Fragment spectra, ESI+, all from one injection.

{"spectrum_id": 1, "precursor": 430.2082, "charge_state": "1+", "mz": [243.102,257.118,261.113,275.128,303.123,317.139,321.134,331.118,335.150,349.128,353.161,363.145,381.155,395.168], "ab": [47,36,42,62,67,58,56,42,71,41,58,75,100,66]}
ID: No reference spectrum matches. No confident formula. Retention 7.6 min.

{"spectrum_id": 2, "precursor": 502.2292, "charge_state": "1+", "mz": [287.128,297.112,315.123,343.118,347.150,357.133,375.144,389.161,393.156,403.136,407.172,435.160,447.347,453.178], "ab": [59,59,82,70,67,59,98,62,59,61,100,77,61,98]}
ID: Likely calcium adduct ion: CaC18H39N4O8Na+. Retention 7.4 min.

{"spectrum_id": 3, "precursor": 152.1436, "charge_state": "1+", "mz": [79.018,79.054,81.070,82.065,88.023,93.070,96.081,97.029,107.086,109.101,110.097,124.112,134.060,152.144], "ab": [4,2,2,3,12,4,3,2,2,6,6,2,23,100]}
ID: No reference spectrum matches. No confident formula. Fragments with one fitting formula: 124.112 C8H14N+, 110.097 C7H12N+, 109.101 C8H13+, 107.086 C8H11+, 96.081 C6H10N+, 93.070 C7H9+, 82.065 C5H8N+, 81.070 C6H9+, 79.054 C6H7+. Retention 5.6 min.

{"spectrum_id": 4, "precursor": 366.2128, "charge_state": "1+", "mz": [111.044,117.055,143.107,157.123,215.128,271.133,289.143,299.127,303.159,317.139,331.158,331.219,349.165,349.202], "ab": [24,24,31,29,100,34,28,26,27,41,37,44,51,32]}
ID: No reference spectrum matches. No confident formula. Fragments with one fitting formula: 157.123 C9H17O2+, 143.107 C8H15O2+, 117.055 C5H9O3+, 111.044 C6H7O2+. Retention 8.3 min.

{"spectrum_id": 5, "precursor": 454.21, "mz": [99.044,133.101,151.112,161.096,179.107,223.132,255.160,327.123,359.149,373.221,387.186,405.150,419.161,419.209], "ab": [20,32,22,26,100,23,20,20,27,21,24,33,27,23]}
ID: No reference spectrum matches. No confident formula. Fragments with one fitting formula: 151.112 C10H15O+, 133.101 C10H13+, 99.044 C5H7O2+. Retention 7.7 min.

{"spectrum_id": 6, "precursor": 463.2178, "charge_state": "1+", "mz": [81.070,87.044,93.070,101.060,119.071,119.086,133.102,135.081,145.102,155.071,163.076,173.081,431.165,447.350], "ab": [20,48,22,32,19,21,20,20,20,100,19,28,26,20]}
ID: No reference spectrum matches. No confident formula. Fragments with one fitting formula: 173.081 C8H13O4+, 155.071 C8H11O3+, 145.102 C11H13+, 135.081 C9H11O+, 133.102 C10H13+, 119.086 C9H11+, 119.071 C5H11O3+, 101.060 C5H9O2+, 93.070 C7H9+, 87.044 C4H7O2+, 81.070 C6H9+. Retention 8.5 min.

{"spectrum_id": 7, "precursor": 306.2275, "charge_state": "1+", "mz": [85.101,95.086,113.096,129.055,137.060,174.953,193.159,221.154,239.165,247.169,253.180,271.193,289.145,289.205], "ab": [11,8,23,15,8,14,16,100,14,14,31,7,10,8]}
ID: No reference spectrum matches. No confident formula. Fragments with one fitting formula: 113.096 C7H13O+, 95.086 C7H11+, 85.101 C6H13+. Retention 8.0 min.

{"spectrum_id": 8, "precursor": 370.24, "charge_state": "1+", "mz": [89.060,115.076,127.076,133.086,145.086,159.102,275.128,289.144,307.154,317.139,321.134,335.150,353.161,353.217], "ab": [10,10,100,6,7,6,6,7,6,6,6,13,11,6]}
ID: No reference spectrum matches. No confident formula. Fragments with one fitting formula: 159.102 C8H15O3+, 145.086 C7H13O3+, 133.086 C6H13O3+, 127.076 C7H11O2+, 115.076 C6H11O2+, 89.060 C4H9O2+. Retention 5.7 min.

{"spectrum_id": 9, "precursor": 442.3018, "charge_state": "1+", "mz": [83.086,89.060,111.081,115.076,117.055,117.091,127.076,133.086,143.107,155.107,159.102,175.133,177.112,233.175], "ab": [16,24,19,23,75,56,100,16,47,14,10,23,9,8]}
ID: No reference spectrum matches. No confident formula. Fragments with one fitting formula: 159.102 C8H15O3+, 155.107 C9H15O2+, 143.107 C8H15O2+, 133.086 C6H13O3+, 127.076 C7H11O2+, 117.091 C6H13O2+, 117.055 C5H9O3+, 115.076 C6H11O2+, 111.081 C7H11O+, 89.060 C4H9O2+, 83.086 C6H11+. Retention 7.0 min.

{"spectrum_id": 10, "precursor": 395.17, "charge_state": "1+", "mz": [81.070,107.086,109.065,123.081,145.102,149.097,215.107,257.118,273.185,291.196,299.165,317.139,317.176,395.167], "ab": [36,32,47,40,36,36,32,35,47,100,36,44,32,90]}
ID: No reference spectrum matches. No confident formula. Fragments with one fitting formula: 149.097 C10H13O+, 145.102 C11H13+, 123.081 C8H11O+, 109.065 C7H9O+, 107.086 C8H11+, 81.070 C6H9+. Retention 7.7 min.

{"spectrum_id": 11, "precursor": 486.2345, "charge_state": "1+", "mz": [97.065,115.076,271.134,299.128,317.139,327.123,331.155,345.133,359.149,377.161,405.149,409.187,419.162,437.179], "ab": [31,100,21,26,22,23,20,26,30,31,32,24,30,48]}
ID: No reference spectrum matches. No confident formula. Fragments with one fitting formula: 115.076 C6H11O2+, 97.065 C6H9O+. Retention 8.8 min.

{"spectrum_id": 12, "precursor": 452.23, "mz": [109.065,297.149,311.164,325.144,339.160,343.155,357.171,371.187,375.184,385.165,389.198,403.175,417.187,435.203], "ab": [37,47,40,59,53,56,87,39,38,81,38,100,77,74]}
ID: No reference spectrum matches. No confident formula. Fragments with one fitting formula: 109.065 C7H9O+. Retention 8.3 min.

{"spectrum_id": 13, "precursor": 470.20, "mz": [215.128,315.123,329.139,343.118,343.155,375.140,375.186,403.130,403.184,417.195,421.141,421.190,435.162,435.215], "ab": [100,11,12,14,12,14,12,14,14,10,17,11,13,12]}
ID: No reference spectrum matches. No confident formula. Retention 7.1 min.

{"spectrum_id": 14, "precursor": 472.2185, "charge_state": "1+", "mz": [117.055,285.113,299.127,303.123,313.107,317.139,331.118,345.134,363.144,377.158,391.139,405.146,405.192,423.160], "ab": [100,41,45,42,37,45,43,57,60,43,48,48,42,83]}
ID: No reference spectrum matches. No confident formula. Fragments with one fitting formula: 117.055 C5H9O3+. Retention 8.2 min.

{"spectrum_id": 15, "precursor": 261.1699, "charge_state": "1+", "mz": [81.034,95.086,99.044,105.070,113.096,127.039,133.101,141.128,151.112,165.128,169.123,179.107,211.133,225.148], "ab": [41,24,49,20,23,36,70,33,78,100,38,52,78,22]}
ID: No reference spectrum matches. No confident formula. Fragments with one fitting formula: 169.123 C10H17O2+, 141.128 C9H17O+, 113.096 C7H13O+, 99.044 C5H7O2+, 95.086 C7H11+. Retention 7.2 min.

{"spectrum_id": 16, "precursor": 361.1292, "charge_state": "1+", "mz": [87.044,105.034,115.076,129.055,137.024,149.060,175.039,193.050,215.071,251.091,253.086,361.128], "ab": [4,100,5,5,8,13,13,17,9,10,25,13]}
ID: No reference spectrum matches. No confident formula. Fragments with one fitting formula: 115.076 C6H11O2+. Retention 9.0 min.

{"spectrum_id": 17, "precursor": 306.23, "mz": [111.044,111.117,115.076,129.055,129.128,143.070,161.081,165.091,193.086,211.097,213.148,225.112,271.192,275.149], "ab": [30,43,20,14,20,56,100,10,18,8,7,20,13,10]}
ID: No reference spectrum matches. No confident formula. Fragments with one fitting formula: 129.128 C8H17O+, 111.117 C8H15+. Retention 8.7 min.

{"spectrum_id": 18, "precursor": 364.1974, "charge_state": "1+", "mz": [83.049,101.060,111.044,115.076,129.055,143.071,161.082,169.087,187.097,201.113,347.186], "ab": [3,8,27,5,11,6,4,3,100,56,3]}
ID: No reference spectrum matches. No confident formula. Fragments with one fitting formula: 143.071 C7H11O3+, 129.055 C6H9O3+, 115.076 C6H11O2+, 111.044 C6H7O2+, 101.060 C5H9O2+. Retention 7.5 min.

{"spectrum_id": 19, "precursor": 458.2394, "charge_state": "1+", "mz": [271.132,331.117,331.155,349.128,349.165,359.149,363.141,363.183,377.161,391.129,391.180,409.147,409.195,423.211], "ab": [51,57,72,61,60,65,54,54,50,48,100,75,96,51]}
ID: Likely calcium adduct ion: CaC17H39N4O6Na+. Retention 8.2 min.

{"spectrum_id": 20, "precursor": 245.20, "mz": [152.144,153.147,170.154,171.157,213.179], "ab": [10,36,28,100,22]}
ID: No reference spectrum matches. No confident formula. Fragments with one fitting formula: 170.154 C10H20NO+, 152.144 C10H18N+. Retention 5.6 min.

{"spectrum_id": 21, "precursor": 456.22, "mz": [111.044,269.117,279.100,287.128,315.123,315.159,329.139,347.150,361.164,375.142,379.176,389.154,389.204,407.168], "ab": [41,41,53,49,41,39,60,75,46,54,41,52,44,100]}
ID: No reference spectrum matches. No confident formula. Fragments with one fitting formula: 111.044 C6H7O2+. Retention 8.9 min.

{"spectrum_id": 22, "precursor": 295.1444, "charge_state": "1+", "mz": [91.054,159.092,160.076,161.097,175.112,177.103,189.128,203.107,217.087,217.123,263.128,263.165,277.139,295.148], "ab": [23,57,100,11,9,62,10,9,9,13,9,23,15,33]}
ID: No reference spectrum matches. No confident formula. Fragments with one fitting formula: 159.092 C10H11N2+, 91.054 C7H7+. Retention 6.7 min.

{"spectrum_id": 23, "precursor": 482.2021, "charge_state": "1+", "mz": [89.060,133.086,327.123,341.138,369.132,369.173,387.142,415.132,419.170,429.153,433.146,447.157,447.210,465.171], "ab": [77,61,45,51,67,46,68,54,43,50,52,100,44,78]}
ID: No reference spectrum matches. No confident formula. Fragments with one fitting formula: 133.086 C6H13O3+, 89.060 C4H9O2+. Retention 6.1 min.

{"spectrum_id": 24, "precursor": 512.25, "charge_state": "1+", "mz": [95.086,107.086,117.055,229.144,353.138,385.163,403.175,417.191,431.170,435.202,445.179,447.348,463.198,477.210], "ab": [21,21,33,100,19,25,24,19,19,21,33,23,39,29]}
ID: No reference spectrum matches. No confident formula. Fragments with one fitting formula: 117.055 C5H9O3+, 107.086 C8H11+, 95.086 C7H11+. Retention 9.0 min.

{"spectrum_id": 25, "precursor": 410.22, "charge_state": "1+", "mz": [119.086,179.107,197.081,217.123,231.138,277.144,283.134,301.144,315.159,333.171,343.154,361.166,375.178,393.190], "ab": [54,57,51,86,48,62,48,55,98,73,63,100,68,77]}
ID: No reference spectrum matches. No confident formula. Fragments with one fitting formula: 119.086 C9H11+. Retention 9.1 min.

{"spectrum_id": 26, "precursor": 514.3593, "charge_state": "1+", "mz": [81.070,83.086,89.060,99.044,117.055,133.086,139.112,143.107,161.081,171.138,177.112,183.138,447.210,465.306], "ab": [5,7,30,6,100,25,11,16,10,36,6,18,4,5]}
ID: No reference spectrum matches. No confident formula. Fragments with one fitting formula: 171.138 C10H19O2+, 161.081 C7H13O4+, 143.107 C8H15O2+, 139.112 C9H15O+, 133.086 C6H13O3+, 117.055 C5H9O3+, 99.044 C5H7O2+, 89.060 C4H9O2+, 83.086 C6H11+. Retention 8.5 min.

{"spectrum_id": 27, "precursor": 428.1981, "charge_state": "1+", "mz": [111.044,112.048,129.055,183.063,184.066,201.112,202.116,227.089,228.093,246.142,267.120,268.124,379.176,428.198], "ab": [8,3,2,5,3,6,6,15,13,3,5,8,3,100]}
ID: Likely formula C19H32O9 ([M+Na]+, ion C19H32NaO9+). The selected precursor is its M+1 isotope peak. Retention 8.2 min.

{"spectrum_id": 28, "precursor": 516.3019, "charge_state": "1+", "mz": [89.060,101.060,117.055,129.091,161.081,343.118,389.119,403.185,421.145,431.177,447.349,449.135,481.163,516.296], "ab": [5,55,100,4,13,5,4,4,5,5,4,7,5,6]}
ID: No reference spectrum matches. No confident formula. Fragments with one fitting formula: 161.081 C7H13O4+, 117.055 C5H9O3+, 101.060 C5H9O2+. Retention 6.3 min.

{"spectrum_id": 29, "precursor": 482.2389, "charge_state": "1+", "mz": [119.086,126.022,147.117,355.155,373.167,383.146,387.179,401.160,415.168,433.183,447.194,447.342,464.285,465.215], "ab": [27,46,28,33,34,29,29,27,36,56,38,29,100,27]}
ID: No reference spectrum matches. No confident formula. Fragments with one fitting formula: 147.117 C11H15+, 119.086 C9H11+. Retention 8.9 min.

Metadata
Source given for the study: environmental samples
MS platform: Q Exactive
Preparation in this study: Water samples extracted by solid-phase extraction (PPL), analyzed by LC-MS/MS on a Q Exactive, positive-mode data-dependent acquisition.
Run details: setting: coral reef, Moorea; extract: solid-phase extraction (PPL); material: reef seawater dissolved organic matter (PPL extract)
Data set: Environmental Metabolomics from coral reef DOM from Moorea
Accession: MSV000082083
